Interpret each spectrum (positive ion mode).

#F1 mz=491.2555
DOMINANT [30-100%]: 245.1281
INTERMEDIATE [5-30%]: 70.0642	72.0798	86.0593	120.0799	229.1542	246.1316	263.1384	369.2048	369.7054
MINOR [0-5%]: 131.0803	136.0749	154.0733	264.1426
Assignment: Tentative composition C28H33N4O4+. What was isolated is the M+2 isotope of that ion. Estimated probability 0.63. Eluted at 3.9 min.

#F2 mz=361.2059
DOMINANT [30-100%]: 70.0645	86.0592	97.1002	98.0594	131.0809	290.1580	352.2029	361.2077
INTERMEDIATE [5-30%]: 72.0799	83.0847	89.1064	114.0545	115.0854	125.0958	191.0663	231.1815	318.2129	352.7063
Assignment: Tentative composition C15H29N4O6+. This spectrum alone may not be enough to confirm it. Estimated probability 0.59. Eluted at 3.7 min.
Peak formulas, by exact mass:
  70.0645 C4H8N+
  72.0799 C4H10N+
  83.0847 C6H11+
  86.0592 C4H8NO+
  89.1064 C4H13N2+
  97.1002 C7H13+
  98.0594 C5H8NO+
  114.0545 C5H8NO2+
  115.0854 C5H11N2O+
  125.0958 C8H13O+
  131.0809 C5H11N2O2+
  191.0663 C6H11N2O5+
  290.1580 C13H24NO6+
  361.2077 C15H29N4O6+ (precursor)

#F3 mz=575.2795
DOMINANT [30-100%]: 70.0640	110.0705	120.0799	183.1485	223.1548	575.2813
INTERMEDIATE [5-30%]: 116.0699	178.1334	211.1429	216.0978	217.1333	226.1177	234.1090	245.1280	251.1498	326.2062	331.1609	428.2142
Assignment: Likely NC(=O)CCC(NC(=O)C1CCCN1C(=O)C1CCCN1C(=O)C(N)Cc1ccccc1)C(=O)NC(CO)C(=O)O or a close isomer (C27H38N6O8, [M+H]+). Likely class: Polypeptides. Estimated probability 0.75. Eluted at 4.1 min.
Peak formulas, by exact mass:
  70.0640 C4H8N+
  110.0705 C5H8N3+
  116.0699 C5H10NO2+
  178.1334 C10H16N3+
  183.1485 C10H19N2O+
  211.1429 C11H19N2O2+
  216.0978 C8H14N3O4+
  217.1333 C13H17N2O+
  223.1548 C11H19N4O+
  226.1177 C10H16N3O3+
  245.1280 C14H17N2O2+
  251.1498 C12H19N4O2+
  326.2062 C16H28N3O4+
  575.2813 C27H39N6O8+ (precursor)
Possible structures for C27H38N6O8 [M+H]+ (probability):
  NC(=O)CCC(NC(=O)C1CCCN1C(=O)C1CCCN1C(=O)C(N)Cc1ccccc1)C(=O)NC(CO)C(=O)O (0.75)
  other (0.25)

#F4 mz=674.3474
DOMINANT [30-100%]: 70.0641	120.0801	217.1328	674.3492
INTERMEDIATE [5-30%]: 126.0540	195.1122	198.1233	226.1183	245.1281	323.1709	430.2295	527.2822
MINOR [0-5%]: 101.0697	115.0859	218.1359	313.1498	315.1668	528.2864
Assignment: Likely CC(C)C(NC(=O)C(CO)NC(=O)C(CCC(N)=O)NC(=O)C1CCCN1C(=O)C1CCCN1C(=O)C(N)Cc1ccccc1)C(=O)O or a close isomer (C32H47N7O9, [M+H]+). Likely class: Polypeptides. Estimated probability 0.77. Eluted at 4.4 min.
Peak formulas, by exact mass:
  70.0641 C4H8N+
  101.0697 C4H9N2O+
  115.0859 C5H11N2O+
  126.0540 C6H8NO2+
  195.1122 C10H15N2O2+
  198.1233 C9H16N3O2+
  217.1328 C13H17N2O+
  226.1183 C10H16N3O3+
  245.1281 C14H17N2O2+
  313.1498 C13H21N4O5+
  323.1709 C15H23N4O4+
  674.3492 C32H48N7O9+ (precursor)
Possible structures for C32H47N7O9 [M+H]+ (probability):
  CC(C)C(NC(=O)C(CO)NC(=O)C(CCC(N)=O)NC(=O)C1CCCN1C(=O)C1CCCN1C(=O)C(N)Cc1ccccc1)C(=O)O (0.77)
  other (0.23)

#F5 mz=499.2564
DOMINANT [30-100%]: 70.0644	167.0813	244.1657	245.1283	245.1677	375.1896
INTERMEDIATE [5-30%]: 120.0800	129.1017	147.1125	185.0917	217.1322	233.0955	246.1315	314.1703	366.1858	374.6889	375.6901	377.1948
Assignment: By mass alone: 129.1017 C6H13N2O+, 70.0644 C4H8N+. Commonly read as 70.0644 (proline immonium), though other structures fit. No formula scored well. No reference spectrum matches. Eluted at 4.2 min.

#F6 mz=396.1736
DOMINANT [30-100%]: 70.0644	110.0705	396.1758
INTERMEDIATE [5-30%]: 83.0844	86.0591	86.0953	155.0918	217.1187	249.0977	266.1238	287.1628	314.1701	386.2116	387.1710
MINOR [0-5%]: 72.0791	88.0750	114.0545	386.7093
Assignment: By mass alone: 155.0918 C6H11N4O+, 114.0545 C5H8NO2+, 110.0705 C5H8N3+, 88.0750 C4H10NO+, 86.0953 C5H12N+, 86.0591 C4H8NO+, 83.0844 C6H11+, 70.0644 C4H8N+. Commonly read as 110.0705 (histidine immonium), 86.0953 (leucine or isoleucine immonium), 70.0644 (proline immonium), though other structures fit. No formula scored well. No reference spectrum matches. Eluted at 3.2 min.

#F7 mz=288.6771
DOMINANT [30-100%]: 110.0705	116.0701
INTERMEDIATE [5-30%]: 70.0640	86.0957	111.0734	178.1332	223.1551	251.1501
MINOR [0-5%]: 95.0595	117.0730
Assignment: By mass alone: 86.0957 C5H12N+, 70.0640 C4H8N+. Commonly read as 86.0957 (leucine or isoleucine immonium), 70.0640 (proline immonium), though other structures fit. No formula scored well. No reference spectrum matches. Eluted at 4.4 min.

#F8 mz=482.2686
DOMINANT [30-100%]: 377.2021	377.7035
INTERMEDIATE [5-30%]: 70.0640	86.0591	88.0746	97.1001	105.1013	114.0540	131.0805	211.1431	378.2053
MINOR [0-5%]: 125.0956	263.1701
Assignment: By mass alone: 131.0805 C5H11N2O2+, 114.0540 C5H8NO2+, 105.1013 C4H13N2O+, 97.1001 C7H13+, 88.0746 C4H10NO+, 86.0591 C4H8NO+, 70.0640 C4H8N+. No formula scored well. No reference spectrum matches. Eluted at 3.2 min.

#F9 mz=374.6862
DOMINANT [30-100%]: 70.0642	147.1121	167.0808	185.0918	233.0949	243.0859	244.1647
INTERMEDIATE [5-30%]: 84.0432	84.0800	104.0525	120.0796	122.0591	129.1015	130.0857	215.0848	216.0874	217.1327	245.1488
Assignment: By mass alone: 147.1121 C6H15N2O2+, 130.0857 C6H12NO2+, 84.0800 C5H10N+, 84.0432 C4H6NO+, 70.0642 C4H8N+. Commonly read as 84.0800 (lysine or pipecolate immonium), 84.0432 (glutamate or glutamine fragment), 70.0642 (proline immonium), though other structures fit. No formula scored well. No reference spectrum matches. Eluted at 4.0 min.

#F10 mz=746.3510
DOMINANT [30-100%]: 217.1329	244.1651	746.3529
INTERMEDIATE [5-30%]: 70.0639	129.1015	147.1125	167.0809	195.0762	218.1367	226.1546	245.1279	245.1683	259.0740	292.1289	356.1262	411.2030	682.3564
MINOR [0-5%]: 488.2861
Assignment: Ion C35H52N7O9S+, likely [M+H]+ of C35H51N7O9S; structure open. Likely class: Polypeptides. Estimated probability 0.88. Eluted at 4.0 min.
Peak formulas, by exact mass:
  70.0639 C4H8N+
  129.1015 C6H13N2O+
  147.1125 C6H15N2O2+
  167.0809 C8H11N2O2+
  195.0762 C9H11N2O3+
  217.1329 C13H17N2O+
  226.1546 C11H20N3O2+
  244.1651 C11H22N3O3+
  245.1279 C14H17N2O2+
  746.3529 C35H52N7O9S+ (precursor)
Possible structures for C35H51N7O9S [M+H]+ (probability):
  CS(=O)CCC(NC(=O)C1CCC(=O)N1)C(=O)N1CCCC1C(=O)NC(Cc1ccccc1)C(=O)N1CCCC1C(=O)NC(CCCCN)C(=O)O (in silico) (0.20)
  other (0.80)

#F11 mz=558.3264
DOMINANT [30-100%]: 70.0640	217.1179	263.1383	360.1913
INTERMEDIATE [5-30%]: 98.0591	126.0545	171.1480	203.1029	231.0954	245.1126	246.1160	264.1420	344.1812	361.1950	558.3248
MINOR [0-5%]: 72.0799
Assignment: Likely CC(C)C(N)C(=O)NC(C(=O)N1CCCC1C(=O)N1CCCC1C(=O)NC(Cc1ccccc1)C(=O)O)C(C)C or a close isomer (C29H43N5O6, [M+H]+). Likely class: Polypeptides. Estimated probability 0.76. Eluted at 3.3 min.
Peak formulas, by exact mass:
  70.0640 C4H8N+
  72.0799 C4H10N+
  98.0591 C5H8NO+
  126.0545 C6H8NO2+
  171.1480 C9H19N2O+
  217.1179 C9H17N2O4+
  245.1126 C10H17N2O5+
  263.1383 C14H19N2O3+
  344.1812 C15H26N3O6+
  360.1913 C19H26N3O4+
  558.3248 C29H44N5O6+ (precursor)
Possible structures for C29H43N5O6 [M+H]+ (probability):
  CC(C)C(N)C(=O)NC(C(=O)N1CCCC1C(=O)N1CCCC1C(=O)NC(Cc1ccccc1)C(=O)O)C(C)C (0.76)
  other (0.24)

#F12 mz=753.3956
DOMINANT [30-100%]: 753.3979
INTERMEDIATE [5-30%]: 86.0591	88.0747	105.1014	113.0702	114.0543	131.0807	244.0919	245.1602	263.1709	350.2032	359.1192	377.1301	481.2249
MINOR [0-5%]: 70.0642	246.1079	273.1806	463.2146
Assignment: By mass alone: 131.0807 C5H11N2O2+, 114.0543 C5H8NO2+, 113.0702 C5H9N2O+, 105.1014 C4H13N2O+, 88.0747 C4H10NO+, 86.0591 C4H8NO+, 70.0642 C4H8N+. Commonly read as 70.0642 (proline immonium), though other structures fit. Tentative formulas, best first: C34H61N2O16+ 0.11. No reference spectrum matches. Eluted at 3.4 min.

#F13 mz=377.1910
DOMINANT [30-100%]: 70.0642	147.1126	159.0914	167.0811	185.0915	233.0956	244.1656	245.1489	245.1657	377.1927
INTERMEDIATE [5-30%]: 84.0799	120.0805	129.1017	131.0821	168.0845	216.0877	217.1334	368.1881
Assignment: Neutral losses: C5H8O4 to 245.1489. By mass alone: 159.0914 C10H11N2+, 129.1017 C6H13N2O+, 84.0799 C5H10N+, 70.0642 C4H8N+. Commonly read as 159.0914 (tryptophan immonium), 84.0799 (lysine or pipecolate immonium), 70.0642 (proline immonium), though other structures fit. No formula scored well. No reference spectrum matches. Eluted at 4.2 min.

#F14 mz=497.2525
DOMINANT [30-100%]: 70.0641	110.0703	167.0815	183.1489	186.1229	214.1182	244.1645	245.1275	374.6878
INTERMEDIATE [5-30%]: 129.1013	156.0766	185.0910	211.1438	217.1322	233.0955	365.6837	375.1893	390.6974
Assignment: By mass alone: 110.0703 C5H8N3+, 70.0641 C4H8N+. Commonly read as 110.0703 (histidine immonium), 70.0641 (proline immonium), though other structures fit. No formula scored well. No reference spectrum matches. Eluted at 3.9 min.

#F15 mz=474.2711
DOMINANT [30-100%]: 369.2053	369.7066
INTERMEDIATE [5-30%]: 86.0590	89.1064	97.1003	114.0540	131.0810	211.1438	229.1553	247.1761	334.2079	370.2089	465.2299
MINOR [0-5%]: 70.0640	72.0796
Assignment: By mass alone: 131.0810 C5H11N2O2+, 114.0540 C5H8NO2+, 97.1003 C7H13+, 89.1064 C4H13N2+, 86.0590 C4H8NO+. No formula scored well. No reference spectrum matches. Eluted at 3.6 min.

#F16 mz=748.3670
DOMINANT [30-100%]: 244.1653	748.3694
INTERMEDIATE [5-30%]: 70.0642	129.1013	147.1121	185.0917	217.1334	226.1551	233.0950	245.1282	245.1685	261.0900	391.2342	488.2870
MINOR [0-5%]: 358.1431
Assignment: Likely CSCCC(NC(=O)C(N)CCC(=O)O)C(=O)N1CCCC1C(=O)NC(Cc1ccccc1)C(=O)N1CCCC1C(=O)NC(CCCCN)C(=O)O or a close isomer (C35H53N7O9S, [M+H]+). Likely class: Polypeptides. Estimated probability 0.77. Eluted at 4.2 min.
Peak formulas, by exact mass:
  70.0642 C4H8N+
  129.1013 C6H13N2O+
  147.1121 C6H15N2O2+
  185.0917 C8H13N2O3+
  217.1334 C13H17N2O+
  244.1653 C11H22N3O3+
  245.1282 C14H17N2O2+
Possible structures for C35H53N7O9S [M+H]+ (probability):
  CSCCC(NC(=O)C(N)CCC(=O)O)C(=O)N1CCCC1C(=O)NC(Cc1ccccc1)C(=O)N1CCCC1C(=O)NC(CCCCN)C(=O)O (0.77)
  other (0.23)

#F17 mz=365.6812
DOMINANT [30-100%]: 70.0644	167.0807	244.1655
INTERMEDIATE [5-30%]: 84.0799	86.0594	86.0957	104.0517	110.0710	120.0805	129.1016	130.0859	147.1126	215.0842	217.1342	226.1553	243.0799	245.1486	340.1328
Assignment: By mass alone: 130.0859 C6H12NO2+, 86.0957 C5H12N+, 86.0594 C4H8NO+, 84.0799 C5H10N+, 70.0644 C4H8N+. Commonly read as 84.0799 (lysine or pipecolate immonium), 70.0644 (proline immonium), though other structures fit. No formula scored well. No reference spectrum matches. Eluted at 4.3 min.

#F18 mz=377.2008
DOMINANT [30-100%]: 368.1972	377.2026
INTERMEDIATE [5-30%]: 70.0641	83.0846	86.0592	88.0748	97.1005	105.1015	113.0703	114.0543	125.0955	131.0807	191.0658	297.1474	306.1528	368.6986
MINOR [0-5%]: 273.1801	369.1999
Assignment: By mass alone: 131.0807 C5H11N2O2+, 114.0543 C5H8NO2+, 113.0703 C5H9N2O+, 105.1015 C4H13N2O+, 97.1005 C7H13+, 88.0748 C4H10NO+, 86.0592 C4H8NO+, 83.0846 C6H11+, 70.0641 C4H8N+. Commonly read as 70.0641 (proline immonium), though other structures fit. No formula scored well. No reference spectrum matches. Eluted at 3.2 min.

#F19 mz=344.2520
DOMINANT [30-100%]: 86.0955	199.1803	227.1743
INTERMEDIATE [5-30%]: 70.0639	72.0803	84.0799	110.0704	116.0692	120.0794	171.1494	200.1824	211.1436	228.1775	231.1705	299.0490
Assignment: Tentatively Leu-Ile-Val, CCC(C)C(NC(=O)C(N)CC(C)C)C(=O)NC(C(=O)O)C(C)C or a related isomer (C17H33N3O4, [M+H]+). Estimated probability 0.50. Eluted at 4.1 min.
Peak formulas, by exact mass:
  70.0639 C4H8N+
  72.0803 C4H10N+
  84.0799 C5H10N+
  86.0955 C5H12N+
  110.0704 C5H8N3+
  116.0692 C5H10NO2+
  199.1803 C11H23N2O+
  211.1436 C11H19N2O2+
  227.1743 C12H23N2O2+
  231.1705 C11H23N2O3+

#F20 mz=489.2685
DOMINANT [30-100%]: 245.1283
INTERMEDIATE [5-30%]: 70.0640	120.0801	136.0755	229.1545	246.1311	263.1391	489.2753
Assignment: Tentatively CC(C)CC(N)C(=O)N1CCCC1C(=O)NC(Cc1ccc(O)cc1)C(=O)N1CCCC1C(=O)O or a related isomer (C25H36N4O6, [M+H]+). Estimated probability 0.51. Eluted at 4.4 min.
Peak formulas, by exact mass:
  70.0640 C4H8N+
  136.0755 C8H10NO+
  229.1545 C11H21N2O3+
  245.1283 C14H17N2O2+
  263.1391 C14H19N2O3+
Possible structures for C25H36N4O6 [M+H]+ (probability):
  CC(C)CC(N)C(=O)N1CCCC1C(=O)NC(Cc1ccc(O)cc1)C(=O)N1CCCC1C(=O)O (0.20)
  CCC(C)C(N)C(=O)N1CCCC1C(=O)NC(Cc1ccc(O)cc1)C(=O)N1CCCC1C(=O)O (in silico) (0.03)
  other (0.77)

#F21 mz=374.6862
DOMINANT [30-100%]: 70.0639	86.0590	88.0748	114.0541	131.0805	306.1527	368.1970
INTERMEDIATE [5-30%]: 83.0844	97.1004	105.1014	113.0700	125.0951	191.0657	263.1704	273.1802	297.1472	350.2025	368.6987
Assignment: By mass alone: 131.0805 C5H11N2O2+, 114.0541 C5H8NO2+, 113.0700 C5H9N2O+, 105.1014 C4H13N2O+, 97.1004 C7H13+, 88.0748 C4H10NO+, 86.0590 C4H8NO+, 83.0844 C6H11+, 70.0639 C4H8N+. Commonly read as 70.0639 (proline immonium), though other structures fit. No formula scored well. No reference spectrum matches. Eluted at 3.3 min.

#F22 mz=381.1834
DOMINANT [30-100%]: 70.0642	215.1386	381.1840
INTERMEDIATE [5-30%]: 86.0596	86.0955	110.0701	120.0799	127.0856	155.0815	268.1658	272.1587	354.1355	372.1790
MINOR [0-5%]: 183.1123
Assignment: By mass alone: 110.0701 C5H8N3+, 86.0955 C5H12N+, 86.0596 C4H8NO+, 70.0642 C4H8N+. Commonly read as 70.0642 (proline immonium), though other structures fit. No formula scored well. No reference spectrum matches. Eluted at 3.5 min.

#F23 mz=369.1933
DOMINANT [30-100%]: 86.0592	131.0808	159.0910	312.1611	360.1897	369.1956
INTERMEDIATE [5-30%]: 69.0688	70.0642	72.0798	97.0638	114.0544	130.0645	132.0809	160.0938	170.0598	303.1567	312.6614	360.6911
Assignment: By mass alone: 159.0910 C10H11N2+, 132.0809 C9H10N+, 131.0808 C5H11N2O2+, 130.0645 C9H8N+, 114.0544 C5H8NO2+, 86.0592 C4H8NO+, 72.0798 C4H10N+, 70.0642 C4H8N+, 69.0688 C5H9+. Commonly read as 159.0910 (tryptophan immonium), 130.0645 (indole methylene), 70.0642 (proline immonium), though other structures fit. No formula scored well. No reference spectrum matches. Eluted at 4.4 min.

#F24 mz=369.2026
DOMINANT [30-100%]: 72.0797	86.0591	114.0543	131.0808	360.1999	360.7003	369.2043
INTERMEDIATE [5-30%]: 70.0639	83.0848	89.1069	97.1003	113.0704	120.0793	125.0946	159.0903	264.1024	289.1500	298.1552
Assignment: By mass alone: 159.0903 C10H11N2+, 131.0808 C5H11N2O2+, 114.0543 C5H8NO2+, 113.0704 C5H9N2O+, 97.1003 C7H13+, 89.1069 C4H13N2+, 86.0591 C4H8NO+, 83.0848 C6H11+, 72.0797 C4H10N+. Commonly read as 159.0903 (tryptophan immonium), though other structures fit. No formula scored well. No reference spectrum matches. Eluted at 4.0 min.

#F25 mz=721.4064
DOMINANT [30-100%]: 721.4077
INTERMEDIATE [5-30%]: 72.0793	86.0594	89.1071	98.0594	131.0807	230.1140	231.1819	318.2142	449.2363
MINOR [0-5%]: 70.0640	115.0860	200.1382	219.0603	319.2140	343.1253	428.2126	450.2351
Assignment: By mass alone: 131.0807 C5H11N2O2+, 115.0860 C5H11N2O+, 89.1071 C4H13N2+, 86.0594 C4H8NO+, 70.0640 C4H8N+. No formula scored well. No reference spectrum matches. Eluted at 3.7 min.

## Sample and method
Sample origin: Burkholderia
Instrument: impact
Preparation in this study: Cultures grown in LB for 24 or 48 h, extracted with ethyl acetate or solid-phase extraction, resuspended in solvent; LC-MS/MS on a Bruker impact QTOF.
Sample metadata: time: 24 h; extract: solid-phase extraction; strain: Burkholderia dolosa AU0645; medium: LB
Data set: Burkholderia trimethoprim LB
Keywords: Burkholderia, Trimethoprim
Accession: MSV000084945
